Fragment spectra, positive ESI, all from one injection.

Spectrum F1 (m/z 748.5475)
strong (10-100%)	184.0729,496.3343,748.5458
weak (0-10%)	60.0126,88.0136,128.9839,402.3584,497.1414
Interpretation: Tentatively the lipid PS O-34:1 (C40H78NO9P, [M+H]+).
Fragment ions: 184.0729 C5H15NO4P+; 402.3584 C23H48NO4+; 748.5458 C40H79NO9P+ (precursor)

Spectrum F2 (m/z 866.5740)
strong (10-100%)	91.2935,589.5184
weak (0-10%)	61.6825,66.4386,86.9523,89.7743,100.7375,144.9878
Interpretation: Likely formula C44H81O13P ([M+NH4]+, ion C44H85NO13P+).
Fragment ions: 589.5184 C38H69O4+

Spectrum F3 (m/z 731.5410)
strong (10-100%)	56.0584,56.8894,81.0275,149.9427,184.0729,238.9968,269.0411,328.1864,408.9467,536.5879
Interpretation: Likely formula C40H76NO8P ([M+H]+, ion C40H77NO8P+). Likely class: Glycerophospholipids. What was isolated is the M+1 isotope of that ion.

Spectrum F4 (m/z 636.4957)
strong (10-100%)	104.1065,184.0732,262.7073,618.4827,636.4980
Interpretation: Tentatively the lipid LPC 26:0 (C34H70NO7P, [M+H]+).
Fragment ions: 104.1065 C5H14NO+; 184.0732 C5H15NO4P+; 618.4827 C34H69NO6P+ (loss of H2O); 636.4980 C34H71NO7P+ (precursor)

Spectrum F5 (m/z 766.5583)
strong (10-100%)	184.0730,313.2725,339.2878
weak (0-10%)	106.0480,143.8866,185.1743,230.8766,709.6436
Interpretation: Best ion formula, uncertain: C40H81NO10P+.
Fragment ions: 184.0730 C5H15NO4P+; 313.2725 C19H37O3+; 339.2878 C21H39O3+

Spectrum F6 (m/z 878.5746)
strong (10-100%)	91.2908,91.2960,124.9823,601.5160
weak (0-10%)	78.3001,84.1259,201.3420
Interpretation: Best ion formula, uncertain: C45H85NO13P+. A better scan would help confirm this.
Fragment ions: 601.5160 C39H69O4+

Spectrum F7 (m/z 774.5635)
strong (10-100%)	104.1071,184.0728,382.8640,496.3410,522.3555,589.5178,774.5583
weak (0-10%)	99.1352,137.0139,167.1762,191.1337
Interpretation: Probably PC 34:2;O, C42H80NO9P, as [M+H]+. A better scan would help confirm this.
Fragment ions: 104.1071 C5H14NO+; 184.0728 C5H15NO4P+; 522.3555 C26H53NO7P+; 589.5178 C38H69O4+; 774.5583 C42H81NO9P+ (precursor)

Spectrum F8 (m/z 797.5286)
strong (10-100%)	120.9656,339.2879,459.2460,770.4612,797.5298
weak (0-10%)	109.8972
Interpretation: Best ion formula, uncertain: C42H79NaO10P+.
Fragment ions: 339.2879 C21H39O3+; 459.2460 C21H41NaO7P+; 797.5298 C42H79NaO10P+ (precursor)

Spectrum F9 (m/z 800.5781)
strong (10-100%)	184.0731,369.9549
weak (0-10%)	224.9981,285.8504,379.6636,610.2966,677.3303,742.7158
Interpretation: Probably PC 36:3;O, C44H82NO9P, as [M+H]+.
Fragment ions: 184.0731 C5H15NO4P+

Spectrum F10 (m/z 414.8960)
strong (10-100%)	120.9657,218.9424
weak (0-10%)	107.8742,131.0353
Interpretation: Likely inorganic or metal-containing ion.

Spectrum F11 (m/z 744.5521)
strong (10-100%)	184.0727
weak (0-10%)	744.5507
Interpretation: Likely formula C41H78NO8P ([M+H]+, ion C41H79NO8P+). Likely class: Glycerophospholipids.
Fragment ions: 184.0727 C5H15NO4P+; 744.5507 C41H79NO8P+ (precursor)

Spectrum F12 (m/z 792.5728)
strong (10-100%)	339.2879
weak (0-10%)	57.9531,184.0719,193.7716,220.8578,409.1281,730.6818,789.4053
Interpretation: Likely formula C42H79O10P ([M+NH4]+, ion C42H83NO10P+). Likely class: Glycerophospholipids.
Fragment ions: 339.2879 C21H39O3+

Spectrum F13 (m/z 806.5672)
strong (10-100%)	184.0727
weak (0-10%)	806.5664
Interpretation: Likely formula C46H80NO8P ([M+H]+, ion C46H81NO8P+). Likely class: Glycerophospholipids.
Fragment ions: 184.0727 C5H15NO4P+; 806.5664 C46H81NO8P+ (precursor)

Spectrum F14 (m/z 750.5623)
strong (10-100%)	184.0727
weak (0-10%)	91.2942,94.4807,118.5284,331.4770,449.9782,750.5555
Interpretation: Best ion formula, uncertain: C40H81NO9P+. A better scan would help confirm this.
Ranked candidates for C40H81NO9P [M]+: CCCCCCCCCCCCCCCC(=O)OC(C(=O)CCCCCCCCCCCCCCC)C(COP(=O)(O)OCC[N+](C)(C)C)OO (0.17); none of these (0.83)
Fragment ions: 184.0727 C5H15NO4P+; 750.5555 C40H81NO9P+ (precursor)

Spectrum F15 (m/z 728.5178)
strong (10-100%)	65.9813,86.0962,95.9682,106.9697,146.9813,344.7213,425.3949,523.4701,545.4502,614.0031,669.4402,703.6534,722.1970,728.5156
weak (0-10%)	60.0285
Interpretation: Probably PC 30:0, C38H76NO8P, as [M+Na]+. This ion alone may not settle the call.
Fragment ions: 86.0962 C5H12N+; 146.9813 C2H5NaO4P+; 545.4502 C33H62NaO4+; 728.5156 C38H76NNaO8P+ (precursor)

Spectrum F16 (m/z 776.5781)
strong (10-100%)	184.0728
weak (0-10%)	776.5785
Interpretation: Tentatively the lipid PC 34:1;O (C42H82NO9P, [M+H]+).
Fragment ions: 184.0728 C5H15NO4P+; 776.5785 C42H83NO9P+ (precursor)

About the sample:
Source: Homo sapiens
MS platform: Thermo Q Exactive Orbitrap
Genotype: empty vector control
Extract: butanol-methanol 1:1
Material: prostate cancer cells
Strain: CWR22res
Sample: chromatography: Reversed phase; Acquity CSH C18 (100 x 2.1mm, 1.7um); condition: CWR22res_EV
Data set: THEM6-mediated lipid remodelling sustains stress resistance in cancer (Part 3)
